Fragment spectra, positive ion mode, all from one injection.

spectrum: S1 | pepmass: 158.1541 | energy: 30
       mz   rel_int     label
 155.1542       100
  71.0863        40 C5H11+ (C4H9NO lost)
  58.0660        35 C3H8N+ (C6H12O lost)
 156.1579        26
  96.0813        18 C6H10N+ (C3H10O lost)
  72.0816        13 C4H10N+ (C5H10O lost)
 118.1229        12 C6H16NO+ (C3H4 lost)
  86.0971        11 C5H12N+ (C4H8O lost)
  70.0660         8 C4H8N+ (C5H12O lost)
 156.1389         7
ID: C9H20NO+; most likely C9H19NO as [M+H]+. No structure assigned. Estimated probability 0.76. The spectrum may be mixed. It comes off at 238 s.

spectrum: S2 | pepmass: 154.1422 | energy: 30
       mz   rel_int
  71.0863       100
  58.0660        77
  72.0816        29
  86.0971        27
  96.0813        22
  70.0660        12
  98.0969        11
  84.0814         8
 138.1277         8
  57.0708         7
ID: Ion formula C9H17N2+; adduct and structure open. What was isolated is the M+1 isotope of that ion. Estimated probability 0.97. The spectrum may be mixed. It comes off at 280 s.

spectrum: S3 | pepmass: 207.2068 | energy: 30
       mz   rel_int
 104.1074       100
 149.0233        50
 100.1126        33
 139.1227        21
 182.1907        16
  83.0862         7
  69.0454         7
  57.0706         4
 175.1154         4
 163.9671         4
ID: The ion at 104.1074 would be the monomer if this is a proton-bound dimer. Low-mass fragments fit 104.1074 C5H14NO+. Commonly read as 104.1074 (choline), though other structures fit. No confident formula. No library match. It comes off at 345 s.

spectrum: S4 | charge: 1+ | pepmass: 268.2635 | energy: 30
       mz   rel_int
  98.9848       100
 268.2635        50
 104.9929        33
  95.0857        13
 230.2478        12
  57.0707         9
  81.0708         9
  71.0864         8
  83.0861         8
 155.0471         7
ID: Ion formula C17H34NO+; adduct and structure open. May be an in-source fragment. Much of the strong signal is not assigned to this ion. It comes off at 319 s.

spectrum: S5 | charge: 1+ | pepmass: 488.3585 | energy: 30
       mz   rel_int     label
  88.1128       100
  89.0603        67
 133.0856        47
  57.0709        43   C4H9+
  59.0615        30
  92.0792        27
 126.8962        22
 143.9627        22
  66.0929        21
  65.0267        18
ID: Best ion formula, uncertain: C26H50NO7+. This spectrum alone may not be enough to confirm it. Estimated probability 0.71. It comes off at 301 s.

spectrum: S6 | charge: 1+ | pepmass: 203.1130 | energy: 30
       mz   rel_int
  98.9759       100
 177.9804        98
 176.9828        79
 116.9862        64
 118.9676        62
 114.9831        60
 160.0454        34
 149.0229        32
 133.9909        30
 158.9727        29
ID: No confident formula. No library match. The spectrum may be mixed. It comes off at 241 s.

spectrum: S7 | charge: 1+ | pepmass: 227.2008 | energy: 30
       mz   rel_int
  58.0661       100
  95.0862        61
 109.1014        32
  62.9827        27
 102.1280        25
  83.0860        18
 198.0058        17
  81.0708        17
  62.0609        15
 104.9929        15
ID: Best ion formula, uncertain: C14H27O2+. Much of the strong signal is not assigned to this ion. The spectrum may be mixed. It comes off at 453 s.

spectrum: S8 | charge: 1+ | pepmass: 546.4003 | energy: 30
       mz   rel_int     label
  89.0603       100
 133.0858        56
  71.0863        43  C5H11+
 121.0651        30  C8H9O+
  85.1019        26  C6H13+
 291.2320        26
 165.0911        24 C10H13O2+
 247.2046        20
 177.1118        14
  59.0613        13
ID: Tentatively CCCCCCCCCc1ccc(OCCOCCOCCOCCOCCOCCOCCO)cc1 or a related isomer (C29H52O8, [M+NH4]+). Class: Benzene and substituted derivatives. Estimated probability 0.52. It comes off at 325 s.
Structure candidates for C29H52O8 [M+NH4]+, most likely first: CCCCCCCCCc1ccc(OCCOCCOCCOCCOCCOCCOCCO)cc1, p=0.21; CCCCCCC(C)(C)c1ccc(OCCOCCOCCOCCOCCOCCOCCO)cc1, p=0.18; none of these, p=0.61

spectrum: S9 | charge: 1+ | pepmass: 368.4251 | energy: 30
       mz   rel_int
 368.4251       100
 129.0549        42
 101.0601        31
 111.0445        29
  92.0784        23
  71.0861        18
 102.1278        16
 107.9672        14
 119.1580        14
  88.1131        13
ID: Low-mass fragments fit 129.0549 C6H9O3+, 111.0445 C6H7O2+, 102.1278 C6H16N+, 101.0601 C5H9O2+, 71.0861 C5H11+. No confident formula. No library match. It comes off at 450 s.

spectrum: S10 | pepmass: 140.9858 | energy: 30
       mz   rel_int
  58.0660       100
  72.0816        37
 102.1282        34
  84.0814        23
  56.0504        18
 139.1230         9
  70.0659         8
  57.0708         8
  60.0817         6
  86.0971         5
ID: No confident formula. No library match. The spectrum may be mixed. It comes off at 460 s.

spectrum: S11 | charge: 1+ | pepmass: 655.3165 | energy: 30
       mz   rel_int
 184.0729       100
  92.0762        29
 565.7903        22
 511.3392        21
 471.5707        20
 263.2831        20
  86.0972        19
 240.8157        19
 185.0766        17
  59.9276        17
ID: Low-mass fragments fit 86.0972 C5H12N+. Tentative formulas, best first: C40H45F2N2O2S+ (46% of fragment height); C37H46F3N2O3S+ (46% of fragment height). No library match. It comes off at 327 s.

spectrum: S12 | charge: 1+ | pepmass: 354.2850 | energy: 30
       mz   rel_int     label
 103.0758       100 C5H11O2+
 311.1267        34
 142.9386        24
  59.0501        22  C3H7O+
  87.0448        11 C4H7O2+
 101.0965         8 C6H13O+
  92.0777         5
 104.0793         4
 313.1247         4
 163.1326         4
ID: C17H40NO6+; most likely C17H36O6 as [M+NH4]+. No structure assigned. Class: Organooxygen compounds. A better scan would help confirm this. Estimated probability 0.88. It comes off at 227 s.
Structure candidates for C17H36O6 [M+NH4]+, most likely first: CCCCOCCOCCOCOCCOCCOCCCC, p=0.38; none of these, p=0.62

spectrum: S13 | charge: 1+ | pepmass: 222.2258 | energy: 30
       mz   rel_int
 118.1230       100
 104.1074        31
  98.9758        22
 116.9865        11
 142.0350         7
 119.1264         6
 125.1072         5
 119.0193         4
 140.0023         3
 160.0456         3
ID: No confident formula. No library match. The spectrum may be mixed. It comes off at 252 s.

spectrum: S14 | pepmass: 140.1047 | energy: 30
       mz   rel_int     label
  58.0660       100 C3H8N+ (C3H7NaO lost)
  72.0816        37 C4H10N+ (C2H5NaO lost)
  84.0814        27 C5H10N+ (CH5NaO lost)
  56.0504        17 C3H6N+ (C3H9NaO lost)
 102.1282         9
  70.0660         9 C4H8N+ (C2H7NaO lost)
  57.0708         8 C4H9+ (C2H6NNaO lost)
  86.0971         4
 138.1280         3
  67.0551         3
ID: Best ion formula, uncertain: C6H15NNaO+. Estimated probability 0.79. The spectrum may be mixed. It comes off at 281 s.
Structure candidates for C6H15NO [M+Na]+, most likely first: N,N-Diethylethanolamine, CCN(CC)CCO, p=0.15; none of these, p=0.85

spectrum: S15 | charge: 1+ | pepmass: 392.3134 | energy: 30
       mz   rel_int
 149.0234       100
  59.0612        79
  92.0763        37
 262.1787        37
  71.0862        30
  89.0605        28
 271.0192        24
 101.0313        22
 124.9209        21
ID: Low-mass fragments fit 89.0605 C4H9O2+, 71.0862 C5H11+. Commonly read as 89.0605 (polyethylene glycol unit), though other structures fit. No confident formula. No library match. It comes off at 387 s.

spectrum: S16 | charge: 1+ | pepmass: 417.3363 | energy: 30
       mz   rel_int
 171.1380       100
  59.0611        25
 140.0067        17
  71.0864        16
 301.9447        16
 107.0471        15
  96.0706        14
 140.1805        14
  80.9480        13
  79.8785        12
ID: Best ion formula, uncertain: C27H45O3+. Much of the strong signal is not assigned to this ion. It comes off at 404 s.

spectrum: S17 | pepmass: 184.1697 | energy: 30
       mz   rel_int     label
  71.0863       100 C5H11+ (C6H11NO lost)
 100.1125        95 C6H14N+ (C5H8O lost)
  86.0971        91 C5H12N+ (C6H10O lost)
 124.1121        27 C8H14N+ (C3H8O lost)
  84.0813        26 C5H10N+ (C6H12O lost)
 113.1078        21
  98.0967        20 C6H12N+ (C5H10O lost)
 184.1696        16 C11H22NO+ precursor
 125.1074        16
 119.0194        13
ID: C11H22NO+; most likely C11H21NO as [M+H]+. No structure assigned. Estimated probability 0.83. The spectrum may be mixed. It comes off at 440 s.

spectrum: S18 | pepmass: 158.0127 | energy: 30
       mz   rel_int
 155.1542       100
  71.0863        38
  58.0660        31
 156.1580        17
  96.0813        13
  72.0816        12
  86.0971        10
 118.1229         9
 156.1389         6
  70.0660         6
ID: No confident formula. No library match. The spectrum may be mixed. It comes off at 239 s.

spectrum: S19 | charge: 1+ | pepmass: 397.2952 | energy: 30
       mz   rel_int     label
  59.0612       100
  71.0864        78  C5H11+
  89.0602        72
  57.0707        54   C4H9+
  85.1017        44  C6H13+
 111.0443        37 C6H7O2+
 366.7303        34
 129.0558        32 C6H9O3+
 147.0484        31
 164.0826        30
ID: Best ion formula, uncertain: C23H41O5+. This ion alone may not settle the call. Estimated probability 0.80. It comes off at 349 s.

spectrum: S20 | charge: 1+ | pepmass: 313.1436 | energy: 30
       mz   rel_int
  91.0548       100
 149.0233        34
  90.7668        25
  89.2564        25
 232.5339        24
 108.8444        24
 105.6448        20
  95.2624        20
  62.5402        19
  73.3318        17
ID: [M+H]+ of C19H20O4; probably Benzyl butyl phthalate, CCCCOC(=O)c1ccccc1C(=O)OCc1ccccc1 or a near isomer. Much of the strong signal is not assigned to this ion. It comes off at 266 s.

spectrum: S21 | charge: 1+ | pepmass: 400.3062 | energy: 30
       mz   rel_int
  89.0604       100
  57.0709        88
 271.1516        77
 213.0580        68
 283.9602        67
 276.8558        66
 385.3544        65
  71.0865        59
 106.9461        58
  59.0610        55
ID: Best ion formula, uncertain: C22H42NO5+. It comes off at 312 s.

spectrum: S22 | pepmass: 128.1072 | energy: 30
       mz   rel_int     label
  58.0660       100 C3H8N+ (C4H6O lost)
  70.0659        26 C4H8N+ (C3H6O lost)
  88.1127        21
  56.0504        21 C3H6N+ (C4H8O lost)
  72.0816         5 C4H10N+ (C3H4O lost)
 110.0968         4
 128.1071         3 C7H14NO+ precursor
  59.0694         3
 125.1075         3
  99.0809         3
ID: C7H14NO+; most likely C7H13NO as [M+H]+. No structure assigned. Estimated probability 0.86. The spectrum may be mixed. It comes off at 465 s.

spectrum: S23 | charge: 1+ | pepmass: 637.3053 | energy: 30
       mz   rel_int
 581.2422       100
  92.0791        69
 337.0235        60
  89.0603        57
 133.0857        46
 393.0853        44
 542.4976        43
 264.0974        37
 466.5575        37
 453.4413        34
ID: Best ion formula, uncertain: C33H51O8P2+. This ion alone may not settle the call. It comes off at 418 s.

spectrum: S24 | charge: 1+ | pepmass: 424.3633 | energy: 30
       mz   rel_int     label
  89.0604       100
 133.0860        58
  71.0863        24  C5H11+
  57.0707        23   C4H9+
  88.1128        23
  59.0611        23
  92.0763        22
 281.7531        20
 329.3329        19
 235.9985        18
ID: Best ion formula, uncertain: C22H50NO6+. Estimated probability 0.74. It comes off at 268 s.

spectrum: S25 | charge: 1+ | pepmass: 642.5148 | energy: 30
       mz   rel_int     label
  89.0603       100 C4H9O2+
 133.0857        64 C6H13O3+
  85.1018        28  C6H13+
  71.0865        26  C5H11+
  92.0780        24
 593.5142        24
 151.0146        20
 181.9785        19
  57.0708        18   C4H9+
  70.9817        17
ID: Tentatively CCCCCCCCCCCCCCCOCCOCCOCCOCCOCCOCCOCCOCCOCCO or a related isomer (C33H68O10, [M+NH4]+). Class: Organooxygen compounds. Estimated probability 0.55. It comes off at 427 s.
Structure candidates for C33H68O10 [M+NH4]+, most likely first: CCCCCCCCCCCCCCCOCCOCCOCCOCCOCCOCCOCCOCCOCCO, p=0.55; none of these, p=0.45

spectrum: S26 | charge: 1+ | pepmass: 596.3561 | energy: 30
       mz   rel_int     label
 184.0736       100 C5H15NO4P+
 398.8764        22
 284.8742        21
  92.0756        20
 107.8766        19
  73.0171        17
 101.9524        17
  59.0368        16
  74.9197        16
ID: A weak lead: PC 20:1;O2, C28H54NO10P, [M+H]+. Estimated probability 0.57. It comes off at 292 s.

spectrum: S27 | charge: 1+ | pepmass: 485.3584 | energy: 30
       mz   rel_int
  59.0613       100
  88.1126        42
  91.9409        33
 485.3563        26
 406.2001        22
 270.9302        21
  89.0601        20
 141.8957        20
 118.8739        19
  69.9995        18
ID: Low-mass fragments fit 89.0601 C4H9O2+, 88.1126 C5H14N+. Commonly read as 89.0601 (polyethylene glycol unit), though other structures fit. No confident formula. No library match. It comes off at 307 s.

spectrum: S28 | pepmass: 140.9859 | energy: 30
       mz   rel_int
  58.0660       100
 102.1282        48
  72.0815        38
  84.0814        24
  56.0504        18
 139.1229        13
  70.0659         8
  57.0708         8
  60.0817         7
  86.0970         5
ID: No confident formula. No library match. The spectrum may be mixed. It comes off at 373 s.

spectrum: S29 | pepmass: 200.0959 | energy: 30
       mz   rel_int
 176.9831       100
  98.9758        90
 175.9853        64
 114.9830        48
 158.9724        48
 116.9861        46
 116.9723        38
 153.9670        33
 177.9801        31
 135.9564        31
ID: No confident formula. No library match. The spectrum may be mixed. It comes off at 281 s.

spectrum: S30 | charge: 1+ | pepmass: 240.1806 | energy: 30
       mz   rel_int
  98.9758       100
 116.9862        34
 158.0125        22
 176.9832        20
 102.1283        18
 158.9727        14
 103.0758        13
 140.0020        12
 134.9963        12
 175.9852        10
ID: Ion formula C10H26NO5+; adduct and structure open. Much of the strong signal is not assigned to this ion. The spectrum may be mixed. It comes off at 462 s.

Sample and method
Organism or sample type: Homo sapiens
MS platform: Thermo Q Exactive Orbitrap
Sample: material: cultured cells; strain: mobilized peripheral blood CD34+ cells; chromatography: Reversed phase; ACQUITY UPLC HSS T3 (150 x 2.1mm,1.8um); group: mPB-CD34+
Study: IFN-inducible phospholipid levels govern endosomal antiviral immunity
